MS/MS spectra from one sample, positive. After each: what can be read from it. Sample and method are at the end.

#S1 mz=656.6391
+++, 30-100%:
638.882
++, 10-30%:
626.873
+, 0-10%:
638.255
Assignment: Reads as inorganic or metal-containing ion. (p = 0.65). Eluted at 3875 s.

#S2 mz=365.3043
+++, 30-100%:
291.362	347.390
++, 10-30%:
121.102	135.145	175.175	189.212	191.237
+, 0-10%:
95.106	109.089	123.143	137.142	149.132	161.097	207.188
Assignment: Ion formula C23H41O3+; adduct and structure open. This scan alone may not settle the call. Eluted at 3863 s.

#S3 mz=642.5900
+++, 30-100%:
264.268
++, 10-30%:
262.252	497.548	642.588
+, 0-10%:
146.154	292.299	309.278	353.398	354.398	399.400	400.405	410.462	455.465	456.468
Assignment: Tentative composition C39H78NO5+. The selected precursor is its M+2 isotope peak. (p = 0.52). Eluted at 3852 s.

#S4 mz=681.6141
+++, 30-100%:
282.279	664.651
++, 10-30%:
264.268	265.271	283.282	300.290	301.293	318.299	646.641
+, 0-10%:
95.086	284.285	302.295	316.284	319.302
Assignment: Ion formula C41H81N2O5+; adduct and structure open. This ion alone may not settle the call. Much of the strong signal is not assigned to this ion. Eluted at 3843 s.

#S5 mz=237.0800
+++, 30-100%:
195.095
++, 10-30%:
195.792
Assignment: Tentative composition C10H13N4OS+. Much of the strong signal is not assigned to this ion. Eluted at 3872 s.

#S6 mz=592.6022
+++, 30-100%:
564.607 [C38H78NO+ loss of CO]	592.599 [precursor]
++, 10-30%:
265.252 [C18H33O+]
+, 0-10%:
95.086 [C7H11+]	97.101 [C7H13+]	109.101 [C8H13+]	111.117 [C8H15+]	123.117 [C9H15+]	252.270 [C17H34N+]	293.283 [C20H37O+]	295.300 [C20H39O+]	298.310 [C19H40NO+]	470.437	574.598
Assignment: Ion C39H78NO2+, likely [M+H]+ of C39H77NO2; structure open. (p = 0.72). Eluted at 3871 s.

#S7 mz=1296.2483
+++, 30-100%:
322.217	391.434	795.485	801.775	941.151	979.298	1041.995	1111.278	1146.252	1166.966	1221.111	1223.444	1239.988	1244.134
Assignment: Tentative composition C84H163N2O6+. This ion alone may not settle the call. Much of the strong signal is not assigned to this ion. Eluted at 3855 s.

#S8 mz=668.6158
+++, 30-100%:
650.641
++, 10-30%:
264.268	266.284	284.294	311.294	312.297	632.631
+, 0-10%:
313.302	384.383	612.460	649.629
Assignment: Tentative composition C41H82NO5+. This scan alone may not settle the call. Much of the strong signal is not assigned to this ion. Eluted at 3844 s.

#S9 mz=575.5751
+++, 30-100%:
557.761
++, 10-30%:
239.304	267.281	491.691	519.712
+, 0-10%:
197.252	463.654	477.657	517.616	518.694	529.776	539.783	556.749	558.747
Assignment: Reads as inorganic or metal-containing ion. (p = 0.65). Eluted at 3870 s.

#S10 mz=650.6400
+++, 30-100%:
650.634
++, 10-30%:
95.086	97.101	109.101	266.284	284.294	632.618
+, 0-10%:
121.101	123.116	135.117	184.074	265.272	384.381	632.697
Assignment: Low-mass fragments fit 135.117 C10H15+, 123.116 C9H15+, 121.101 C9H13+, 109.101 C8H13+, 97.101 C7H13+, 95.086 C7H11+. Eluted at 3852 s.

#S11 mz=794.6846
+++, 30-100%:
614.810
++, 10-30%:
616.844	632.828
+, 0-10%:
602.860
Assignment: Ion formula C48H92NO7+; adduct and structure open. This scan alone may not settle the call. Much of the strong signal is not assigned to this ion. Eluted at 3835 s.

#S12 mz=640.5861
+++, 30-100%:
264.268 [C18H34N+]	266.284 [C18H36N+]	284.294 [C18H38NO+]	352.393 [C24H50N+]	468.477 [C30H62NO2+]	622.608
++, 10-30%:
296.331 [C20H42N+]	339.290 [C21H39O3+]	341.304 [C21H41O3+]	356.352 [C22H46NO2+]	398.399 [C25H52NO2+]	412.415 [C26H54NO2+]	482.496 [C31H64NO2+]
+, 0-10%:
604.598
Assignment: Tentative composition C39H78NO5+. This scan alone may not settle the call. (p = 0.77). Eluted at 3837 s.

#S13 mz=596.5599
+++, 30-100%:
272.295 [C17H38NO+]	300.326 [C19H42NO+]	328.357 [C21H46NO+]	356.389 [C23H50NO+]
++, 10-30%:
97.101 [C7H13+]	239.236 [C16H31O+]	267.268 [C18H35O+]	268.271	268.300 [C18H38N+]	295.300 [C20H39O+]	296.329	324.361 [C22H46N+]	550.586	578.625
Assignment: Tentative composition C37H74NO4+. (p = 0.83). Eluted at 3852 s.

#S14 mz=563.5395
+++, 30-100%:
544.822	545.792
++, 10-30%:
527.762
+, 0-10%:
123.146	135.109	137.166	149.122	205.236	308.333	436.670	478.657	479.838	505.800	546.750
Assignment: Reads as inorganic or metal-containing ion. (p = 0.65). Eluted at 3841 s.

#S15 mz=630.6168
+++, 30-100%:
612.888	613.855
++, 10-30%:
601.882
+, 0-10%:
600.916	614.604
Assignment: Ion formula C42H80NO2+; adduct and structure open. This scan alone may not settle the call. Much of the strong signal is not assigned to this ion. Eluted at 3849 s.

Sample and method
Organism or sample type: Homo sapiens
Acquired on: LTQ Orbitrap Velos
Preparation in this study: MPLEx chloroform/methanol extraction of cell monolayers; lipid (organic) phase analysed by LC-MS/MS on an LTQ Orbitrap Velos, positive mode, HSS T3 column.
Time: 0 h
Material: primary human airway epithelial cells
Method: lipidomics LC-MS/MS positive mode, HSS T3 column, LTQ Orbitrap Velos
Treatment: mock infection
Study: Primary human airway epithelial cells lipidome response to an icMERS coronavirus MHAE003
